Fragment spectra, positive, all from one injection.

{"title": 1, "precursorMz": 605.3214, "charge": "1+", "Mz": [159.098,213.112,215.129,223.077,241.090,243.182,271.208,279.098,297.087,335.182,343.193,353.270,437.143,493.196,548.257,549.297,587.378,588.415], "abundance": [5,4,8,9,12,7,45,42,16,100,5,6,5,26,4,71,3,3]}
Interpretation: The ion is C33H51O6P2+. A better scan would help confirm this. tR 786 s.

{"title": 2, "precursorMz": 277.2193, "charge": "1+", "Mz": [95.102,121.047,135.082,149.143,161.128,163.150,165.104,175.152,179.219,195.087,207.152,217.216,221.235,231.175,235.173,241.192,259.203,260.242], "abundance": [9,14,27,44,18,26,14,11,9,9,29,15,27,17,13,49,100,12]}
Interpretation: By mass alone: 163.150 C12H19+, 135.082 C9H11O+. No confident formula. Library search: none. tR 800 s.

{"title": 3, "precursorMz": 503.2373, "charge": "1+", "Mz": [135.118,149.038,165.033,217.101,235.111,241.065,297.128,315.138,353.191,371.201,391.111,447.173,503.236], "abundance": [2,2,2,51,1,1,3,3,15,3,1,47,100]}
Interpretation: Precursor loses C4H8 to 447.173. Formula candidates: C24H41O7P2+ 0.75. The first would be C24H40O7P2 as [M+H]+. Assuming C24H41O7P2+: assigned ions: 447.173 C20H33O7P2+, 353.191 C19H30O4P+, 297.128 C15H22O4P+, 217.101 C10H18O3P+, 165.033 C5H10O4P+. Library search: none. tR 801 s.

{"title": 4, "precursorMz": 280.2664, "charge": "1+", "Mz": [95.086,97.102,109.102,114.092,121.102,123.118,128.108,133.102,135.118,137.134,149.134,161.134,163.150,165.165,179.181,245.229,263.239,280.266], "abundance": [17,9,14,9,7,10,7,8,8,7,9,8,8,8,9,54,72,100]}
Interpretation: Tentatively the lipid FA 18:2 amide (C18H33NO, [M+H]+). tR 814 s.
Peak formulas, by exact mass: 95.086 C7H11+ (loss of C11H23NO); 97.102 C7H13+ (loss of C11H21NO); 109.102 C8H13+ (loss of C10H21NO); 114.092 C6H12NO+ (loss of C12H22); 121.102 C9H13+ (loss of C9H21NO); 123.118 C9H15+ (loss of C9H19NO); 128.108 C7H14NO+ (loss of C11H20); 133.102 C10H13+ (loss of C8H21NO); 135.118 C10H15+ (loss of C8H19NO); 137.134 C10H17+ (loss of C8H17NO); 149.134 C11H17+ (loss of C7H17NO); 163.150 C12H19+ (loss of C6H15NO); 165.165 C12H21+ (loss of C6H13NO); 179.181 C13H23+ (loss of C5H11NO); 245.229 C18H29+ (loss of H2O + NH3); 263.239 C18H31O+ (loss of NH3); 280.266 C18H34NO+ precursor

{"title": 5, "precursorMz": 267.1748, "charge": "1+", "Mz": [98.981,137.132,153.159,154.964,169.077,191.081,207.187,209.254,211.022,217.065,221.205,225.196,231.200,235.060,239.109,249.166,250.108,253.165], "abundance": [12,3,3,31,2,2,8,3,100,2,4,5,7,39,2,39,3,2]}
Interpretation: Best ion formula, uncertain: C12H28O4P+. A better scan would help confirm this. Much of the strong signal is not assigned to this ion. tR 826 s.

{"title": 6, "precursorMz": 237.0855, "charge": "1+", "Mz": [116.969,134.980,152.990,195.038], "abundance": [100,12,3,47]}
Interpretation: Reads as calcium adduct ion (CaC8H21O3S+). tR 830 s.

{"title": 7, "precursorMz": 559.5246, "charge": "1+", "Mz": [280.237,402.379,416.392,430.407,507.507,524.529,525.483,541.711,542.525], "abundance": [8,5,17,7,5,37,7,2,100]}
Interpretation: Likely inorganic or metal-containing ion. tR 835 s.

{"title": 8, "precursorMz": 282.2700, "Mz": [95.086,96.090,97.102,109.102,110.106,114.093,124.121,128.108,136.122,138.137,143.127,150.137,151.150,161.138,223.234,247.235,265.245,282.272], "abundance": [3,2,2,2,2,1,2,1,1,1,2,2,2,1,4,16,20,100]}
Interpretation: No confident formula. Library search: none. tR 838 s.

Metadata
Organism: Mus musculus
Instrument: LTQ Orbitrap Velos
Preparation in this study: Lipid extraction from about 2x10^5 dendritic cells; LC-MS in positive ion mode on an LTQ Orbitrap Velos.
Time: 0 h
Treatment: untreated
Material: dendritic cells
Method: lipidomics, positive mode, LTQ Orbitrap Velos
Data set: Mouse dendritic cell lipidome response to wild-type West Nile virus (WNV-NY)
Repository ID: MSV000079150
